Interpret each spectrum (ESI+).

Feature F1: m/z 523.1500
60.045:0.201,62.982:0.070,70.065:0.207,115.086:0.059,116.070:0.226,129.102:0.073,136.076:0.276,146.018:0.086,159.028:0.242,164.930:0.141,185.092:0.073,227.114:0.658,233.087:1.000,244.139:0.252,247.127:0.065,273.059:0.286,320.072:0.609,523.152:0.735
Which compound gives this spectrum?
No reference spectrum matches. No confident formula. Neutral losses: C8H13NO5 to 320.072. Fragments with one fitting formula: 136.076 C8H10NO+, 129.102 C6H13N2O+, 116.070 C5H10NO2+, 115.086 C5H11N2O+, 70.065 C4H8N+, 60.045 C2H6NO+. RT 47 s.

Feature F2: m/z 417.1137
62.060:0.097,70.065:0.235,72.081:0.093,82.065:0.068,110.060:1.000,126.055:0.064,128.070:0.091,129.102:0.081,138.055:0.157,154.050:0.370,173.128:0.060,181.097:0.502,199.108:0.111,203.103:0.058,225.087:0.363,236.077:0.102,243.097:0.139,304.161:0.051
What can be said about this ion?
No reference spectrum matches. Candidate ion formulas, none certain: C16H21N2O11+ (score 0.88, explains 95%). The first would be C16H20N2O11 as [M+H]+. If C16H21N2O11+: assigned ions: 243.097 C10H15N2O5+, 236.077 C8H14NO7+, 225.087 C10H13N2O4+, 203.103 C8H15N2O4+, 199.108 C9H15N2O3+, 181.097 C9H13N2O2+, 173.128 C8H17N2O2+, 154.050 C7H8NO3+, 138.055 C7H8NO2+, 129.102 C6H13N2O+, 128.070 C6H10NO2+, 126.055 C6H8NO2+, 110.060 C6H8NO+, 82.065 C5H8N+, 72.081 C4H10N+, 70.065 C4H8N+, 62.060 C2H8NO+. RT 47 s.

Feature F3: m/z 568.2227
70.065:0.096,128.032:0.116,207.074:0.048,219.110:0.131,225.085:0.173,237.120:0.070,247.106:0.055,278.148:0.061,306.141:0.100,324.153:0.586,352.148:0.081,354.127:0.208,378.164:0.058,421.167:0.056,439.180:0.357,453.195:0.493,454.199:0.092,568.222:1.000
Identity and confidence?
C22H35N5NaO11+; most likely C22H35N5O11 as [M+Na]+. No structure assigned. Class: Polypeptides. RT 46 s.
Peak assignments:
  70.065: C4H8N+
  128.032: C3H7NNaO3+
  207.074: C8H12N2NaO3+
  219.110: C10H16N2NaO2+
  225.085: C8H14N2NaO4+
  237.120: C7H17N4O5+
  247.106: C11H16N2NaO3+
  278.148: C12H21N3NaO3+
  352.148: C14H23N3NaO6+
  378.164: C16H25N3NaO6+
  421.167: C16H30NaO11+
  439.180: C17H28N4NaO8+
  453.195: C18H30N4NaO8+
  568.222: C22H35N5NaO11+ precursor
Possible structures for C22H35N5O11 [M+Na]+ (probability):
  12% CC(C)C(NC(=O)C(N)CC(=O)O)C(=O)N1CCCC1C(=O)NC(CO)C(=O)NC(CCC(=O)O)C(=O)O (in silico)
  88% not listed

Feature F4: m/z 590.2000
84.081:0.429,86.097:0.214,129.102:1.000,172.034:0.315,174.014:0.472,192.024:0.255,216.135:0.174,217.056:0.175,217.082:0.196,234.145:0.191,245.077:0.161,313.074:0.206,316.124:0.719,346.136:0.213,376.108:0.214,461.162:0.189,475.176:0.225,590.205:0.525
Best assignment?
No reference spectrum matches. No confident formula. Fragments with one fitting formula: 129.102 C6H13N2O+, 86.097 C5H12N+, 84.081 C5H10N+. RT 49 s.

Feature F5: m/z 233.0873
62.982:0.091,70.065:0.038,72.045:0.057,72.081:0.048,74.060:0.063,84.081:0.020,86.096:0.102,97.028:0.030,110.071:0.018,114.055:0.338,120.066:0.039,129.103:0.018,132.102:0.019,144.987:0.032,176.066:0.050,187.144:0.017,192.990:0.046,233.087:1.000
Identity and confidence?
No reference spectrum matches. No confident formula. Fragments with one fitting formula: 120.066 C4H10NO3+, 74.060 C3H8NO+, 72.045 C3H6NO+. RT 45 s.

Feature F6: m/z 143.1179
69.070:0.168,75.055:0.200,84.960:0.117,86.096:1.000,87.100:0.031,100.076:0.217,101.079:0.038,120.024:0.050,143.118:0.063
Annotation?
C7H15N2O+; most likely C7H14N2O as [M+H]+. No structure assigned. RT 48 s.
Peak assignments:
  69.070: C5H9+ loss of C2H6N2O
  75.055: C2H7N2O+ loss of C5H8
  86.096: C5H12N+ loss of C2H3NO
  100.076: C5H10NO+ loss of C2H5N
  143.118: C7H15N2O+ precursor

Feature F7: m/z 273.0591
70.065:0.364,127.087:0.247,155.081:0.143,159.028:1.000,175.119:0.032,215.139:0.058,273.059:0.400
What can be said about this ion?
C10H10N4NaO4+; most likely C10H10N4O4 as [M+Na]+. No structure assigned. RT 48 s.
Peak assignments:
  70.065: C4H8N+
  159.028: C5H4N4NaO+
  273.059: C10H10N4NaO4+ precursor
Possible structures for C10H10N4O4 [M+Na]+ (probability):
  10% O=c1[nH]cnc2c1ncn2C1OC(CO)C2OC21
  4% O=c1[nH]cnc2c1ncn2C1OC(CO)=CC1O
  3% O=c1[nH]cnc2c1ncn2C1C=C(O)C(CO)O1 (in silico)
  83% not listed

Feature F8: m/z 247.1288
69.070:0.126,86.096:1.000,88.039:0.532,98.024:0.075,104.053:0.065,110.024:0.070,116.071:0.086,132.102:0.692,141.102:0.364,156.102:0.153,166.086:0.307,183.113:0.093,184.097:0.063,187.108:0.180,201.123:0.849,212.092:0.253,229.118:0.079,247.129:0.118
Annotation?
C10H19N2O5+; most likely C10H18N2O5 as [M+H]+. No structure assigned. Class: Carboxylic acids and derivatives. RT 46 s.
Peak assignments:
  69.070: C5H9+
  86.096: C5H12N+
  88.039: C3H6NO2+
  98.024: C4H4NO2+
  110.024: C5H4NO2+
  116.071: C5H10NO2+
  132.102: C6H14NO2+
  141.102: C7H13N2O+
  156.102: C8H14NO2+ loss of C2H5NO3
  166.086: C9H12NO2+ loss of CH7NO3
  183.113: C9H15N2O2+ loss of CH2O2 + H2O
  184.097: C9H14NO3+ loss of CH5NO2
  187.108: C8H15N2O3+ loss of C2H4O2
  201.123: C9H17N2O3+ loss of CH2O2
  212.092: C10H14NO4+ loss of H2O + NH3
  229.118: C10H17N2O4+ loss of H2O
  247.129: C10H19N2O5+ precursor
Possible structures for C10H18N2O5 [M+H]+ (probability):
  30% aspartylleucine, CC(C)CC(NC(=O)C(N)CC(=O)O)C(=O)O
  23% Asp-Ile, CCC(C)C(NC(=O)C(N)CC(=O)O)C(=O)O
  47% not listed

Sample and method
Source given for the study: food fermentation metagenome
MS platform: Q Exactive
Preparation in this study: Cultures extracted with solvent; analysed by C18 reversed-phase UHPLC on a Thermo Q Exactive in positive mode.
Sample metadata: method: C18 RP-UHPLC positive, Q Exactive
Dataset: cheese cultures - Jan 2018
Keywords: cheese, bacteria, fungi, untargeted
MassIVE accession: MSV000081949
